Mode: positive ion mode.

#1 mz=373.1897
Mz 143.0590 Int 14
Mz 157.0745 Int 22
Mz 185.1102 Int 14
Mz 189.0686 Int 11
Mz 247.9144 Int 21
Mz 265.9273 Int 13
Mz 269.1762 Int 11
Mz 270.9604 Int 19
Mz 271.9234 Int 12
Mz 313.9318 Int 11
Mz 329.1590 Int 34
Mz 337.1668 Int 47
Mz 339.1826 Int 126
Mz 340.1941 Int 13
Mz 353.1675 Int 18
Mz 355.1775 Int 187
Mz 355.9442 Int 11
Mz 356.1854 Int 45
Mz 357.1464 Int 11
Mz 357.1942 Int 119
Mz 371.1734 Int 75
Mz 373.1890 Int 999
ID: Formula candidates: C17H30N2O5P+, score 0.11. Losses from the precursor: H2O to 355.1775, 2 H2O to 337.1668. Elutes at 1.2 min.

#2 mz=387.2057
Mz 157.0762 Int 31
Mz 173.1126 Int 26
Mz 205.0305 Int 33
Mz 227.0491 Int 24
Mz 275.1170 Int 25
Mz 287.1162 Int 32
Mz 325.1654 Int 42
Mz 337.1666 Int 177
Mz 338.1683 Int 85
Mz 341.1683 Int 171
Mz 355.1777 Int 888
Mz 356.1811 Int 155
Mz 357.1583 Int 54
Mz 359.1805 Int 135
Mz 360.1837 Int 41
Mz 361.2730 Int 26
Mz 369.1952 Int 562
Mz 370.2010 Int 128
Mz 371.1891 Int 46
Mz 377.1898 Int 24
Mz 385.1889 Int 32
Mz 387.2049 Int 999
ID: Formula candidates: C16H35O8S+, score 0.09. Losses from the precursor: H2O to 369.1952, CH4O to 355.1777. Elutes at 1.2 min.

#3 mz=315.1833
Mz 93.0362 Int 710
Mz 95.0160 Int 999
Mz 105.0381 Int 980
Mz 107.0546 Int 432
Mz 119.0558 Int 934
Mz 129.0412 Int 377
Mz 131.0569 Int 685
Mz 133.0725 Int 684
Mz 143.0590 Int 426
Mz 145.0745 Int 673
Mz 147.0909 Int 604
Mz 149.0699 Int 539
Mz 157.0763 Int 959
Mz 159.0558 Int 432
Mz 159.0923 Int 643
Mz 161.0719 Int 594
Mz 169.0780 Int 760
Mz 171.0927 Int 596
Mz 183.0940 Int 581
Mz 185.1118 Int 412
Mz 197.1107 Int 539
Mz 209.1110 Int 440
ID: By mass alone: 157.0763 C10H9N2+. Elutes at 1.2 min.

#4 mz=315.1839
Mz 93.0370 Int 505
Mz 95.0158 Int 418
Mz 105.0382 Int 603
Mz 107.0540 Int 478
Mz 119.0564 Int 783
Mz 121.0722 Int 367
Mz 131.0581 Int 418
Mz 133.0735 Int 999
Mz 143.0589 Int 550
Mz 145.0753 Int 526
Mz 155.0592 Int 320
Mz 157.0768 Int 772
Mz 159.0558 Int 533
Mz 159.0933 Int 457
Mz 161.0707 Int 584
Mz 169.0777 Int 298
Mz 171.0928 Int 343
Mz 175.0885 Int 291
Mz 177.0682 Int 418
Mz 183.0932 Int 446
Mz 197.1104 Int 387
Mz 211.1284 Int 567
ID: Unknown. Elutes at 1.3 min.

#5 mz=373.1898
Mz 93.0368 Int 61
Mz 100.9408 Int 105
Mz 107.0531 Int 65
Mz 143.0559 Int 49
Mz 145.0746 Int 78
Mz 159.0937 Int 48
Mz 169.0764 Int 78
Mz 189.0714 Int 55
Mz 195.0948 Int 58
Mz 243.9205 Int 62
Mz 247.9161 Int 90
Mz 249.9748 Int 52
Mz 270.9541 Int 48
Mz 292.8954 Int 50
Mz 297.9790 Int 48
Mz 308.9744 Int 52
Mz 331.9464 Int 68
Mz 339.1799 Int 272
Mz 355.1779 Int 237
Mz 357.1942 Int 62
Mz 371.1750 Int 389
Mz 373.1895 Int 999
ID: Losses from the precursor: H2O to 355.1779. By mass alone: 169.0764 C11H9N2+. Elutes at 1.3 min.

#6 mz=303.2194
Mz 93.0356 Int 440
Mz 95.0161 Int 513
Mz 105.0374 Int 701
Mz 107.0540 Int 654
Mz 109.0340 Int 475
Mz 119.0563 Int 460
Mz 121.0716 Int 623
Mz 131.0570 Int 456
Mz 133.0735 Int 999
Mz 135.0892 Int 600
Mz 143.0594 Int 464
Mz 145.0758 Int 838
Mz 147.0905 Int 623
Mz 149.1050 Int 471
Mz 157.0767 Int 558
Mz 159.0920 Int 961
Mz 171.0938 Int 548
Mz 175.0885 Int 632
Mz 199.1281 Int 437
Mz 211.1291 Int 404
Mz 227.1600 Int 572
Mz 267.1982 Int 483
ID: Losses from the precursor: 2 H2O to 267.1982. By mass alone: 145.0758 C9H9N2+. Elutes at 1.3 min.

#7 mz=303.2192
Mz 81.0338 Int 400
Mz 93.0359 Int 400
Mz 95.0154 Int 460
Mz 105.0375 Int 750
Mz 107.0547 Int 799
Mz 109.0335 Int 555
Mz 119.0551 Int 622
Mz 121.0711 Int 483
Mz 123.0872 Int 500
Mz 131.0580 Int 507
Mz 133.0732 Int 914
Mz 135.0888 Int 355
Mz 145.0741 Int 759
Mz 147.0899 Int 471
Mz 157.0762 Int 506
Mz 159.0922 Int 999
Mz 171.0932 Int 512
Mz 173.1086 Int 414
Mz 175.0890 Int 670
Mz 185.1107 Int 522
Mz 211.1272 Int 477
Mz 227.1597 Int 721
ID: By mass alone: 157.0762 C10H9N2+, 81.0338 C5H5O+. Elutes at 1.3 min.

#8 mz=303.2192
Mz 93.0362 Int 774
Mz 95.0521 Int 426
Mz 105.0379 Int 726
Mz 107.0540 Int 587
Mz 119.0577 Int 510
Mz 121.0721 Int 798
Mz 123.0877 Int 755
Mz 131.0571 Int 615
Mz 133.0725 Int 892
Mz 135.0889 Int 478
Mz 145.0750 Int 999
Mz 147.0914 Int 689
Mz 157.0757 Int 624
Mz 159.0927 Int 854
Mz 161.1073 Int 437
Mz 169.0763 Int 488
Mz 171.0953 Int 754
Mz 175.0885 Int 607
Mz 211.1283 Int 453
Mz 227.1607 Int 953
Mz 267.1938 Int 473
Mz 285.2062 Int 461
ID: By mass alone: 161.1073 C10H13N2+, 157.0757 C10H9N2+. Elutes at 1.3 min.

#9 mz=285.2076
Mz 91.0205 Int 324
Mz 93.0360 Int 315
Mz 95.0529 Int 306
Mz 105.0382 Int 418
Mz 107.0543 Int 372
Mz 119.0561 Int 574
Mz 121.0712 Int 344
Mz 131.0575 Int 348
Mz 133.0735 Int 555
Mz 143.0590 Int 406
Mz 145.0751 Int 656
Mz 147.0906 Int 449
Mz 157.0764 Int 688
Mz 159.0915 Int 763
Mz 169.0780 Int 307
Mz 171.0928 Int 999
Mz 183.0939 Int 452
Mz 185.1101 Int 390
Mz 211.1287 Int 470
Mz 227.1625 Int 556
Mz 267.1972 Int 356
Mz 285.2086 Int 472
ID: Losses from the precursor: H2O to 267.1972. By mass alone: 157.0764 C10H9N2+. Elutes at 1.4 min.

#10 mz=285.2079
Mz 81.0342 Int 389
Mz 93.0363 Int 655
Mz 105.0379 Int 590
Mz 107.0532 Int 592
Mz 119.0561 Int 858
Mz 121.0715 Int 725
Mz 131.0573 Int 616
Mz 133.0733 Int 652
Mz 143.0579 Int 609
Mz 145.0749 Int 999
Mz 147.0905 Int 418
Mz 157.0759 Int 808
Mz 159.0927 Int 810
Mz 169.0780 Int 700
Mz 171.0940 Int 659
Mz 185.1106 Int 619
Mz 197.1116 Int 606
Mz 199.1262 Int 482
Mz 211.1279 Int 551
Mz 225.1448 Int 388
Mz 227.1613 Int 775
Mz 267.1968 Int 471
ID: Losses from the precursor: H2O to 267.1968. By mass alone: 157.0759 C10H9N2+. Elutes at 1.4 min.

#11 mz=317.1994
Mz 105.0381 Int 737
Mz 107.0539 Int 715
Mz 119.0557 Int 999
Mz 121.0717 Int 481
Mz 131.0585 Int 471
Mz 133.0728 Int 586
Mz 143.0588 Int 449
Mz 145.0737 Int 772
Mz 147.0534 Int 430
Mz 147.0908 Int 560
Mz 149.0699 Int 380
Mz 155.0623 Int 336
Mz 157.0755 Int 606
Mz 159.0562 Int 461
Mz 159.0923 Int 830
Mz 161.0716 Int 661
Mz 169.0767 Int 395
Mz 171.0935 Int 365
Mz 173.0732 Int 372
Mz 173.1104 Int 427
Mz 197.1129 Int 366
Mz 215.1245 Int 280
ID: By mass alone: 157.0755 C10H9N2+. Elutes at 1.4 min.

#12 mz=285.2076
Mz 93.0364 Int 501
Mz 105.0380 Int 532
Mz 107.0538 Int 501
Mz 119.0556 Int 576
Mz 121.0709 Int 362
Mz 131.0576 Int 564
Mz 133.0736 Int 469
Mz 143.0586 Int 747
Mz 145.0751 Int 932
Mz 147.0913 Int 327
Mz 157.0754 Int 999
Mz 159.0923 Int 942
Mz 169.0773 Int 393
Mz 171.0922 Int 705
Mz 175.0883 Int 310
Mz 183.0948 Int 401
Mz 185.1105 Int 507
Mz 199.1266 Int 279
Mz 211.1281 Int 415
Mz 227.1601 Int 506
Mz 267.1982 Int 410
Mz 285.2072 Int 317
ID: By mass alone: 171.0922 C11H11N2+. Elutes at 1.5 min.

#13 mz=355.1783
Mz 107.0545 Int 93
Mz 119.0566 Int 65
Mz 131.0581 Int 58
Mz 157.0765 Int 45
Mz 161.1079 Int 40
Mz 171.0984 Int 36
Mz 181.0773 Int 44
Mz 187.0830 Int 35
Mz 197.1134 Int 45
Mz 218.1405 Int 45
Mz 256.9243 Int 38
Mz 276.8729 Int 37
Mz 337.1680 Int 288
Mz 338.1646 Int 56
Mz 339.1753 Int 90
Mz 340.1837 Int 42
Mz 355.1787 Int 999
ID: Losses from the precursor: H2O to 337.1680. By mass alone: 157.0765 C10H9N2+. Elutes at 1.5 min.

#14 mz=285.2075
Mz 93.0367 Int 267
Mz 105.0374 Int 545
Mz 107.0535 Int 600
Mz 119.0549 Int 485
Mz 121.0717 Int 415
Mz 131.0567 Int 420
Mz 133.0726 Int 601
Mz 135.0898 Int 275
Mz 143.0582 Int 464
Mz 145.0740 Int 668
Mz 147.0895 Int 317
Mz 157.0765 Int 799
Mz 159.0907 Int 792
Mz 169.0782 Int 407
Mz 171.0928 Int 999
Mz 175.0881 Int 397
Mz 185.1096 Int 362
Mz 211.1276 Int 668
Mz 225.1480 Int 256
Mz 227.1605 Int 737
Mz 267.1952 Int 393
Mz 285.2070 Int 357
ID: Losses from the precursor: H2O to 267.1952. By mass alone: 157.0765 C10H9N2+. Elutes at 1.5 min.

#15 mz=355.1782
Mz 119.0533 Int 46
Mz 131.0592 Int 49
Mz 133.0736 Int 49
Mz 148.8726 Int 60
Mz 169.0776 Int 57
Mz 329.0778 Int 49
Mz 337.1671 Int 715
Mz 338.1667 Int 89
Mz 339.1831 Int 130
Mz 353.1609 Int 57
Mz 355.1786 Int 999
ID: Formula candidates: C17H28N2O4P+, score 0.44. Losses from the precursor: H2O to 337.1671. Elutes at 1.5 min.

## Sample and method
Source: Sarcophyton glaucum
Instrument: maXis
Sample: latitude and longitude as deposited: 7.18 N, 134.36 E; method: C18 reverse phase, ESI positive, maXis; material: soft coral crude extract; strain: S. glaucum clade F; setting: Wonder Channel; extract: dichloromethane-methanol (1:1)
Dataset: Sarcophyton coral samples from Palau
Keywords: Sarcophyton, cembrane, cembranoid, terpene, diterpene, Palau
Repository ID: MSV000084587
